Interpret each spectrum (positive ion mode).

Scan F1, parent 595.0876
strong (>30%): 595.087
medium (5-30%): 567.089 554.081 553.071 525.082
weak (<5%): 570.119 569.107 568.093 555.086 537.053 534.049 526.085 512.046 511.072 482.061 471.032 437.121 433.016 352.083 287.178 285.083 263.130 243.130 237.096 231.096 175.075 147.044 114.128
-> Low-mass fragments fit 114.128 C7H16N+. Retention 3.8 min.

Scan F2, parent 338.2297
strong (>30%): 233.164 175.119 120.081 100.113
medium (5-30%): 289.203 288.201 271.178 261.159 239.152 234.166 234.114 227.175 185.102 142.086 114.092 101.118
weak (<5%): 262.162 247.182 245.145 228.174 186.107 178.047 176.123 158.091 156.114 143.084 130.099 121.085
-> Low-mass fragments fit 120.081 C8H10N+, 100.113 C6H14N+. Retention 3.3 min.

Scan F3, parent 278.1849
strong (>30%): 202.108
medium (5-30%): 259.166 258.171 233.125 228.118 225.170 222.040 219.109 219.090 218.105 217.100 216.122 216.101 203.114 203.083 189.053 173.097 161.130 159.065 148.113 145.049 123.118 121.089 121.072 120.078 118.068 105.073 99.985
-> Low-mass fragments fit 123.118 C9H15+. Retention 3.0 min.

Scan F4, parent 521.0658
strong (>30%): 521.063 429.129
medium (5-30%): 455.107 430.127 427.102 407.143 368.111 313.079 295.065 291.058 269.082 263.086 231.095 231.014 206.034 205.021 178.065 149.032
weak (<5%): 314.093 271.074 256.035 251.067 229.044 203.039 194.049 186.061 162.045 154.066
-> Ranked ion formulas (unconfirmed): C20H22N2NaO9S2+ (91% of fragment height). Retention 3.1 min.

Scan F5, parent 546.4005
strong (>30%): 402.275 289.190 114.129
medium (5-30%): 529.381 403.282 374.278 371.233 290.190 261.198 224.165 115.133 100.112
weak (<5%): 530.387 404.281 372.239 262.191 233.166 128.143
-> Low-mass fragments fit 114.129 C7H16N+, 100.112 C6H14N+. Retention 3.5 min.

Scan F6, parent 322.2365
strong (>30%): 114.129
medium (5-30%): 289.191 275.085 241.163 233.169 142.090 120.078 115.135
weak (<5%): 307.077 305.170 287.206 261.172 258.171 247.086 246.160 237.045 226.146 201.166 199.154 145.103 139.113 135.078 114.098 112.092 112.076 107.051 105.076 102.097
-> Ion formula probably C19H32NO3+. Some main peaks are unassigned, so the spectrum may be mixed. Retention 3.6 min.

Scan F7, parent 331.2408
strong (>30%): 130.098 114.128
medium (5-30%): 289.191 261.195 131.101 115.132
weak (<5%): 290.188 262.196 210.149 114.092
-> Low-mass fragments fit 130.098 C5H12N3O+, 114.128 C7H16N+. Retention 3.4 min.

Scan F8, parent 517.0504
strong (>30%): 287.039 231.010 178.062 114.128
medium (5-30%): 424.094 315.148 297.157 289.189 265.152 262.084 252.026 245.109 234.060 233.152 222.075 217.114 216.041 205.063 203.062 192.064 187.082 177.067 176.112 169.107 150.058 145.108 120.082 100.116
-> Ion C20H22ClN2O8S2+, likely [M+H]+ of C20H21ClN2O8S2; structure open. A better scan would help confirm this. Estimated probability 0.71. Retention 3.8 min.
Candidates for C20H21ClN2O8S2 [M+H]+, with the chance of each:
  COc1ccc(C2SSC34CC5(O)C(Cl)C=CC(O)C5ON3C(=O)C2NC4=O)c(O)c1OC, p=0.29
  COc1cc(C2SSC34CC5(O)C(Cl)C=CC(O)C5ON3C(=O)C2NC4=O)cc(O)c1OC, p=0.05
  COc1cc(OC)c(O)c(C2SSC34CC5(O)C(Cl)C=CC(O)C5ON3C(=O)C2NC4=O)c1, p=0.04
  something else, p=0.62
Peak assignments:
  114.128 C7H16N+
  120.082 C8H10N+
  177.067 C8H14ClO2+
  203.062 C13H12Cl+
  205.063 C9H14ClO3+
  234.060 C12H12NO2S+
  245.109 C16H18Cl+
  252.026 C8H11ClNO6+
  262.084 C11H17ClNO4+

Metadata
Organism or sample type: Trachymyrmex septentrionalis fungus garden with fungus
Mass spectrometer: maXis
Method: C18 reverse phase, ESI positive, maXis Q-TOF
Strain: JKS1884
Material: fungus garden
Extract: dichloromethane-methanol 2:1
Study: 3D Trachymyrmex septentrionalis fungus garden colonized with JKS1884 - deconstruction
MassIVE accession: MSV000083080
